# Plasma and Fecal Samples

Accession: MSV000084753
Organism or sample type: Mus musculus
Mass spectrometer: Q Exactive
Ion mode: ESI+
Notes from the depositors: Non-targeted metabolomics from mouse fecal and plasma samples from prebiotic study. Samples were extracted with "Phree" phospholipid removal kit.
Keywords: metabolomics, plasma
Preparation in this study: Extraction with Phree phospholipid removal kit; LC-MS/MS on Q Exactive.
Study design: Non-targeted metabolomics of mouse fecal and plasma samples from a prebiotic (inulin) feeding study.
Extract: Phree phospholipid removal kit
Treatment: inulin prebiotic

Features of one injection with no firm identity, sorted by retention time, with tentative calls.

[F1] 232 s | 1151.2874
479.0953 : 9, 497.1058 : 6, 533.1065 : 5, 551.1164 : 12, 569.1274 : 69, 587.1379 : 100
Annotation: Composition C52H56NaO28+; not identified further. Much of the strong signal is not assigned to this ion.

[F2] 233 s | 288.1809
84.0815 : 100 (C5H10N+), 100.0763 : 16 (C5H10NO+), 102.0918 : 9 (C5H12NO+), 123.1171 : 10 (C9H15+), 156.1386 : 17 (C9H18NO+), 270.1321 : 22, 288.1814 : 73 (precursor)
Annotation: Likely formula C14H25NO5 ([M+H]+, ion C14H26NO5+).

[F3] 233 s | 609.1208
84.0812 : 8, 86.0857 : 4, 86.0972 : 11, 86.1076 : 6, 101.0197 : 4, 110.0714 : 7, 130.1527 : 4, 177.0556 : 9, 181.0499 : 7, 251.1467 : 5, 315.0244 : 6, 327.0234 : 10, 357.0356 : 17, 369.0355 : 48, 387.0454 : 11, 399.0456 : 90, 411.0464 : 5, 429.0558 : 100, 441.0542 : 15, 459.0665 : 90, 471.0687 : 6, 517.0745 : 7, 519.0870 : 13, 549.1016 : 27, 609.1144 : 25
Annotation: Ranked ion formulas (unconfirmed): C25H25N2O16+ (score 0.24, explains 94%). Mass differences fit C2H4O2 to 549.1016, C6H12O6 to 429.0558. Small ions: 110.0714 C5H8N3+, 86.0972 C5H12N+, 84.0812 C5H10N+.

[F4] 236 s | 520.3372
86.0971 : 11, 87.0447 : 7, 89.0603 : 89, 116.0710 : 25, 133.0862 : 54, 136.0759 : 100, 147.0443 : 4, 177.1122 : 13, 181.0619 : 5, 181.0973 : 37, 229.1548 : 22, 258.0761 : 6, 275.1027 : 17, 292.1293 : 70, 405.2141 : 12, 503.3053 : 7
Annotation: Small ions: 116.0710 C5H10NO2+, 89.0603 C4H9O2+, 87.0447 C4H7O2+, 86.0971 C5H12N+. Often a marker: 89.0603 (polyethylene glycol unit); isomers are possible.

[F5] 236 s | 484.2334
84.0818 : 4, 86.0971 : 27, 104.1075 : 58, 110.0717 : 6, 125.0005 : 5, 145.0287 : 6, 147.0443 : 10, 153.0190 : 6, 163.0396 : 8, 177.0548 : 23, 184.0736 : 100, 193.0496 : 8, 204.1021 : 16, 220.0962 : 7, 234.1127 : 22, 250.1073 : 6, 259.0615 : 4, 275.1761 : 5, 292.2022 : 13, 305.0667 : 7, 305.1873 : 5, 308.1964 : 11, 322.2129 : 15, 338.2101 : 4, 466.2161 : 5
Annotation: Small ions: 104.1075 C5H14NO+, 86.0971 C5H12N+. Often a marker: 104.1075 (choline); isomers are possible.

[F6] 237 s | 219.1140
113.0602 : 29 (C6H9O2+), 160.0397 : 5 (C9H6NO2+), 173.1076 : 13 (C11H13N2+), 178.0500 : 18, 201.1025 : 100 (C12H13N2O+), 219.1167 : 11
Annotation: Likely formula C12H14N2O2 ([M+H]+, ion C12H15N2O2+).

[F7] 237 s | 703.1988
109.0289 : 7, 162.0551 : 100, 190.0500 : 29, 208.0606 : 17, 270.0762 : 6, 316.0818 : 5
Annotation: Ranked ion formulas (unconfirmed): C32H35N2O16+ (score 0.32, explains 100%). Small ions: 109.0289 C6H5O2+.

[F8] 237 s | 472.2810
84.0814 : 6 (C5H10N+), 86.0972 : 15 (C5H12N+), 100.0760 : 3 (C5H10NO+), 107.0496 : 10 (C7H7O+), 110.0718 : 3 (C5H8N3+), 129.1027 : 3 (C6H13N2O+), 137.0601 : 14 (C8H9O2+), 145.0289 : 5 (C9H5O2+), 149.0603 : 3 (C9H9O2+), 177.0550 : 19 (C10H9O3+), 179.0707 : 4 (C10H11O3+), 205.1342 : 13 (C12H17N2O+), 206.1178 : 67 (C12H16NO2+), 220.1340 : 4 (C13H18NO2+), 223.1442 : 3 (C12H19N2O2+), 227.1033 : 3 (C10H15N2O4+), 235.1447 : 10 (C13H19N2O2+), 236.1282 : 48 (C13H18NO3+), 250.1452 : 5 (C14H20NO3+), 276.2076 : 4 (C16H26N3O+), 277.1925 : 5 (C16H25N2O2+), 294.2183 : 4 (C16H28N3O2+), 296.1615 : 3 (C14H22N3O4+), 306.2175 : 4 (C17H28N3O2+), 307.2021 : 4 (C17H27N2O3+), 413.1237 : 3, 455.2554 : 10 (C26H35N2O5+), 472.2816 : 100 (precursor)
Annotation: Best ion formula, uncertain: C26H38N3O5+.
Possible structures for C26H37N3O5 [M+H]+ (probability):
- COc1cc(CCC(=O)NCCCN(CCCCN)C(=O)CCc2ccc(O)cc2)ccc1O (in silico) (0.07)
- COc1cc(CCC(=O)NCCCCNCCCNC(=O)CCc2ccc(O)cc2)ccc1O (in silico) (0.03)
- none of these (0.90)

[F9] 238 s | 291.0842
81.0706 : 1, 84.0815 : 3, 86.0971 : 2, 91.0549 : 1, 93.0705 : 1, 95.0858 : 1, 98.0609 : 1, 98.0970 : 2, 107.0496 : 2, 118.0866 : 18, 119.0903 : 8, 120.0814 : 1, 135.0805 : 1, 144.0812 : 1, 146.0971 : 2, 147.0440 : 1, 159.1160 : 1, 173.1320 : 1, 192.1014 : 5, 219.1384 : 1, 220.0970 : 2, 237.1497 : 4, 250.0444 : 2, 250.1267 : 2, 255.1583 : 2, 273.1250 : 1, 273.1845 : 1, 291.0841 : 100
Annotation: Small ions: 144.0812 C10H10N+, 120.0814 C8H10N+, 118.0866 C5H12NO2+, 107.0496 C7H7O+, 98.0970 C6H12N+, 98.0609 C5H8NO+, 95.0858 C7H11+, 93.0705 C7H9+, 91.0549 C7H7+, 86.0971 C5H12N+, 84.0815 C5H10N+, 81.0706 C6H9+. Often a marker: 84.0815 (lysine or pipecolate immonium); isomers are possible.

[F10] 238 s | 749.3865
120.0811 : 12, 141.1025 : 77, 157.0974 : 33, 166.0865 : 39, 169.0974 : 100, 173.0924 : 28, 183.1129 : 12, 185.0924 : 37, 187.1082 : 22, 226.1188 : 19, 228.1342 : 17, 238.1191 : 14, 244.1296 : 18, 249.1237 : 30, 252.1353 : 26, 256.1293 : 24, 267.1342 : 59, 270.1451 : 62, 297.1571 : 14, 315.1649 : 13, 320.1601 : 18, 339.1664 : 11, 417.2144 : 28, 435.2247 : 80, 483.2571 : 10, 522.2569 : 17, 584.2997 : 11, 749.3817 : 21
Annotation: Small ions: 173.0924 C7H13N2O3+, 120.0811 C8H10N+.

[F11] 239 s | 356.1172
84.0814 : 5 (C5H10N+), 86.0972 : 5 (C5H12N+), 136.0762 : 4 (C8H10NO+), 139.0390 : 5 (C7H7O3+), 144.0480 : 5 (C6H10NOS+), 151.0390 : 7 (C8H7O3+), 152.0530 : 26 (C8H10NS+), 167.0166 : 5 (C8H7O2S+), 170.0636 : 5 (C8H12NOS+), 191.0702 : 11 (C11H11O3+), 198.0586 : 41 (C9H12NO2S+), 216.0692 : 100 (C9H14NO3S+), 217.0863 : 17 (C13H13O3+), 249.0582 : 12 (C13H13O3S+), 267.0690 : 12 (C13H15O4S+), 269.0339 : 8
Annotation: Likely formula C16H21NO6S ([M+H]+, ion C16H22NO6S+).

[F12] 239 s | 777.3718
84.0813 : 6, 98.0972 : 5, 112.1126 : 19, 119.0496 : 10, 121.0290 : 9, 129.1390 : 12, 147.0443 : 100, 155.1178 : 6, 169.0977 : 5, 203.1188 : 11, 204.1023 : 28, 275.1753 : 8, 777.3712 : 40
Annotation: Small ions: 129.1390 C7H17N2+, 112.1126 C7H14N+, 84.0813 C5H10N+.

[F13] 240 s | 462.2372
85.0293 : 1 (C4H5O2+), 86.0971 : 3 (C5H12N+), 104.1075 : 14 (C5H14NO+), 107.0497 : 2 (C7H7O+), 118.0868 : 4 (C5H12NO2+), 119.0859 : 2 (C9H11+), 146.9818 : 2, 149.0963 : 3 (C10H13O+), 161.0966 : 1 (C11H13O+), 175.0756 : 2 (C11H11O2+), 179.1068 : 2 (C11H15O2+), 187.1120 : 2 (C13H15O+), 189.0921 : 1 (C12H13O2+), 193.0869 : 1 (C11H13O3+), 197.1174 : 6 (C11H17O3+), 199.1121 : 6 (C14H15O+), 201.1274 : 2 (C14H17O+), 203.1071 : 2 (C13H15O2+), 207.1023 : 1 (C12H15O3+), 211.1129 : 2 (C15H15O+), 217.1221 : 4 (C14H17O2+), 229.1227 : 2 (C15H17O2+), 235.1332 : 1 (C14H19O3+), 247.1331 : 13 (C15H19O3+), 265.1438 : 17 (C15H21O4+), 279.1574 : 1 (C14H24NaO4+), 403.1495 : 8, 462.2360 : 100 (precursor)
Annotation: Likely formula C25H33N3O4 ([M+Na]+, ion C25H33N3NaO4+). This ion alone may not settle the call.

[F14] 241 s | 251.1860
81.0706 : 5 (C6H9+), 84.0816 : 6, 95.0862 : 4 (C7H11+), 99.0811 : 5 (C6H11O+), 115.0760 : 5 (C6H11O2+), 117.0915 : 100 (C6H13O2+), 137.0602 : 13, 162.0558 : 5, 163.1231 : 23, 164.1268 : 35, 175.1335 : 13 (C9H19O3+), 177.1025 : 7, 188.0712 : 7, 205.0978 : 6, 210.1108 : 5, 233.1145 : 4
Annotation: Best ion formula, uncertain: C12H27O5+.
Possible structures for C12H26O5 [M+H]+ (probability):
- Tetrapropylene glycol, CC(O)COC(C)COC(C)COC(C)CO (0.14)
- CC(O)COC(C)COCC(C)OCC(C)O (0.04)
- 3,6,9,12,15-Pentaoxaheptadecane, CCOCCOCCOCCOCCOCC (0.03)
- none of these (0.79)

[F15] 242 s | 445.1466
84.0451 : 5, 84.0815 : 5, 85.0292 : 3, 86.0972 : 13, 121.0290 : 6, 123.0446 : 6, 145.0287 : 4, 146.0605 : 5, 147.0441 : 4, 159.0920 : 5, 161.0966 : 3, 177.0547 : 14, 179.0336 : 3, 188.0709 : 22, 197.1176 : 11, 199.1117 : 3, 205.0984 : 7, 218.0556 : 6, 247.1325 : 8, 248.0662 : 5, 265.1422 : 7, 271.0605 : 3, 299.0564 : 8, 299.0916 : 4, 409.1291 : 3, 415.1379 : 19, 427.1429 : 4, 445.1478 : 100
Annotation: Ranked ion formulas (unconfirmed): C19H21N6O7+ (score 0.15, explains 96%). Mass differences fit CH2O to 415.1379. Small ions: 159.0920 C10H11N2+, 123.0446 C7H7O2+, 86.0972 C5H12N+, 85.0292 C4H5O2+, 84.0815 C5H10N+, 84.0451 C4H6NO+. Often a marker: 159.0920 (tryptophan immonium), 86.0972 (leucine or isoleucine immonium), 84.0815 (lysine or pipecolate immonium); isomers are possible.

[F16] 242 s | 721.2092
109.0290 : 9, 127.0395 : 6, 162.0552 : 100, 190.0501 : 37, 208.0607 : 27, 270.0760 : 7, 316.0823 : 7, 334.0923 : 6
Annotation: Ranked ion formulas (unconfirmed): C32H37N2O17+ (score 0.10, explains 100%). Small ions: 127.0395 C6H7O3+, 109.0290 C6H5O2+.

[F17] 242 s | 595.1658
325.0712 : 50 (C18H13O6+), 337.0711 : 44 (C19H13O6+), 351.0871 : 13 (C20H15O6+), 355.0816 : 80 (C19H15O7+), 367.0812 : 53 (C20H15O7+), 379.0813 : 39, 381.0970 : 13 (C21H17O7+), 385.0926 : 12 (C20H17O8+), 391.0812 : 16, 409.0920 : 100, 421.0914 : 23, 427.1027 : 54 (C22H19O9+), 433.0924 : 22 (C24H17O8+), 439.1045 : 26, 445.1129 : 11 (C22H21O10+), 451.1021 : 16 (C24H19O9+), 457.1131 : 19 (C23H21O10+), 463.1034 : 21 (C25H19O9+), 469.1145 : 16 (C24H21O10+), 475.1227 : 18 (C23H23O11+), 481.1133 : 28 (C25H21O10+), 487.1216 : 29, 499.1236 : 21 (C25H23O11+), 511.1247 : 15 (C26H23O11+), 523.1251 : 18 (C27H23O11+), 529.1356 : 12 (C26H25O12+), 541.1348 : 20 (C27H25O12+), 559.1453 : 22 (C27H27O13+)
Annotation: Composition C27H31O15+; not identified further.

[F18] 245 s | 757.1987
133.0286 : 22 (C8H5O2+), 161.0235 : 45 (C9H5O3+), 193.0498 : 100 (C10H9O4+), 283.0602 : 8 (C16H11O5+), 295.0603 : 5 (C17H11O5+), 307.0599 : 5 (C18H11O5+), 313.0708 : 6 (C17H13O6+), 325.0706 : 5 (C18H13O6+), 337.0695 : 8, 349.0705 : 6 (C20H13O6+), 355.1054 : 4, 367.0814 : 5 (C20H15O7+), 379.0814 : 5 (C21H15O7+), 391.0816 : 6 (C22H15O7+), 637.1555 : 4 (C32H29O14+), 691.1639 : 4 (C35H31O15+)
Annotation: Likely formula C36H36O18 ([M+H]+, ion C36H37O18+).

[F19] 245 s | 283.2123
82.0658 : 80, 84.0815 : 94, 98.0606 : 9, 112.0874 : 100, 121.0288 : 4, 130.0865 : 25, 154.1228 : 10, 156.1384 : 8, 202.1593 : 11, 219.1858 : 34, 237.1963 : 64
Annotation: Ranked ion formulas (unconfirmed): C14H27N4O2+ (score 0.61, explains 98%). Top candidate: [M+H]+ of C14H26N4O2. If C14H27N4O2+: fragments: 156.1384 C9H18NO+, 154.1228 C9H16NO+, 130.0865 C6H12NO2+, 121.0288 C7H5O2+, 112.0874 C5H10N3+, 98.0606 C5H8NO+, 84.0815 C5H10N+, 82.0658 C5H8N+.
